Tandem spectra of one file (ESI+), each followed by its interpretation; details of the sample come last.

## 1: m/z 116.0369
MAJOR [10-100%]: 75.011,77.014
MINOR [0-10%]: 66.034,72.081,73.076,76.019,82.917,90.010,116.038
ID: No formula scored well. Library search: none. Retention time: 5.3 min.

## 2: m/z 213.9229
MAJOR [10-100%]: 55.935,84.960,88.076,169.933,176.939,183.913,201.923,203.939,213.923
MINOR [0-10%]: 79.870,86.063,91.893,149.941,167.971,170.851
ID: Likely inorganic or metal-containing ion. Estimated probability 0.80. Retention time: 7.1 min.

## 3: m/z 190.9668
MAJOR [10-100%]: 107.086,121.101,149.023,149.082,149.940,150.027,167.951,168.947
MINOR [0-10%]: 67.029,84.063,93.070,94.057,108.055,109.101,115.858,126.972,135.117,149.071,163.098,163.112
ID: No formula scored well. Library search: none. Retention time: 10.6 min.

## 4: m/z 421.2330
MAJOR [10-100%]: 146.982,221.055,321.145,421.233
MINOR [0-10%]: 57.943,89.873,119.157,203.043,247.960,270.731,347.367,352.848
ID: Tentative formulas, best first: C18H39NaO7P+ (score 0.34, explains 43%). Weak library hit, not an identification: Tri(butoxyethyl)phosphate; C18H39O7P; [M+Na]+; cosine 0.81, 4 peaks. Retention time: 10.6 min.

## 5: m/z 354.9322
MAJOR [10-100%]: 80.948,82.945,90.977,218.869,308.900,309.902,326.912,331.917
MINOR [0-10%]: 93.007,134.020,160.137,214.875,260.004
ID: Likely inorganic or metal-containing ion. Estimated probability 0.80. Retention time: 5.9 min.

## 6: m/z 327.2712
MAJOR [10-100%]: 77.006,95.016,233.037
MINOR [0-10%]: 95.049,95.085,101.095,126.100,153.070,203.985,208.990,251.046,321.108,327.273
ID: Low-mass fragments fit 95.085 C7H11+, 95.049 C6H7O+. No formula scored well. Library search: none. Retention time: 10.5 min.

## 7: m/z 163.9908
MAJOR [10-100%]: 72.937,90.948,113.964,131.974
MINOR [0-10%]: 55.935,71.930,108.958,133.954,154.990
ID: Likely inorganic or metal-containing ion. Estimated probability 0.80. Retention time: 6.0 min.

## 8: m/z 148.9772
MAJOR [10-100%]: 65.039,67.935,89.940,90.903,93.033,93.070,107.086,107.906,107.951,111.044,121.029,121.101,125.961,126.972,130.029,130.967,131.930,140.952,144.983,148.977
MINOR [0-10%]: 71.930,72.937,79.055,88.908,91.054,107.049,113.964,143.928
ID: Likely inorganic or metal-containing ion. Estimated probability 0.80. Retention time: 10.3 min.

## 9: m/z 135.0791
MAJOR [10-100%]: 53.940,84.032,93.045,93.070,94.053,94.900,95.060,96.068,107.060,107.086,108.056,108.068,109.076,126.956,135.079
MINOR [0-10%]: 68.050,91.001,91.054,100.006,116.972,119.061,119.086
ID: Precursor loses HCN to 108.068. Low-mass fragments fit 119.086 C9H11+, 119.061 C7H7N2+, 107.086 C8H11+, 107.060 C6H7N2+, 95.060 C5H7N2+, 93.070 C7H9+, 93.045 C5H5N2+, 91.054 C7H7+, 68.050 C4H6N+. No formula scored well. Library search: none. Retention time: 10.6 min.

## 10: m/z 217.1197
MAJOR [10-100%]: 56.050 [C3H6N+],60.056,81.045 [C4H5N2+],83.061 [C4H7N2+],93.045 [C5H5N2+],95.060 [C5H7N2+],97.076 [C5H9N2+],107.060 [C6H7N2+],108.056 [C5H6N3+],110.071 [C5H8N3+],111.079,121.076 [C7H9N2+ (loss of C3H4N4)],122.071 [C6H8N3+ (loss of C4H5N3)],133.076 [C8H9N2+ (loss of C2H4N4)],134.072 [C7H8N3+ (loss of C3H5N3)],135.066 [C6H7N4+ (loss of C4H6N2)],136.087 [C7H10N3+ (loss of C3H3N3)],148.087 [C8H10N3+ (loss of C2H3N3)],149.082 [C7H9N4+ (loss of C3H4N2)],158.071 [C9H8N3+ (loss of CH5N3)],161.082 [C8H9N4+ (loss of C2H4N2)],163.098 [C8H11N4+ (loss of C2H2N2)],175.098 [C9H11N4+ (loss of CH2N2)],176.092,176.106 [C9H12N4+•],177.101 [C8H11N5+•],190.108,217.122 [precursor]
ID: Ion formula probably C10H13N6+. Estimated probability 0.74. Retention time: 5.3 min.

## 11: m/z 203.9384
MAJOR [10-100%]: 185.928 [C4H3Cl3NO+ (loss of H2O)],203.938 [precursor]
MINOR [0-10%]: 76.891,84.960 [CH3Cl2+],119.983
ID: Ion formula probably C4H5Cl3NO2+. Estimated probability 0.64. Retention time: 8.3 min.

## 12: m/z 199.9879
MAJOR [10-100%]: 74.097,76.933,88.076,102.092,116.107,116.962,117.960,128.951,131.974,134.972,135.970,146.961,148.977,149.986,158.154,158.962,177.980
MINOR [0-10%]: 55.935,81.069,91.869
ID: Likely inorganic or metal-containing ion. Estimated probability 0.65. Retention time: 10.5 min.

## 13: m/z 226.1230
MAJOR [10-100%]: 90.977,91.054 [C7H7+],226.122 [precursor]
MINOR [0-10%]: 51.074,74.056,80.959,81.012,84.960,148.076 [C9H10NO+ (loss of C6H6)],172.932,181.102 [C14H13+ (loss of CH3NO)],221.905
ID: Ion formula probably C15H16NO+. The call may need more than this one scan. Estimated probability 0.84. Retention time: 10.4 min.

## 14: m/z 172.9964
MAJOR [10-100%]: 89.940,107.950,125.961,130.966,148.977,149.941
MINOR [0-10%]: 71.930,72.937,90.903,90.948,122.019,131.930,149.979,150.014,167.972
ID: Likely inorganic or metal-containing ion. Estimated probability 0.80. Retention time: 6.7 min.

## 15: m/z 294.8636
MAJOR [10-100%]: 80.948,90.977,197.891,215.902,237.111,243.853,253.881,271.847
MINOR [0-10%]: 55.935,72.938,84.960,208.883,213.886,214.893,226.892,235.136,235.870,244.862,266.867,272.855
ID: Likely inorganic or metal-containing ion. Estimated probability 0.80. Retention time: 6.0 min.

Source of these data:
MS platform: Q Exactive
Run type: blank
Project: Cheese culture extracts 20190516
Tags: cheese, bacteria, siderophore
Repository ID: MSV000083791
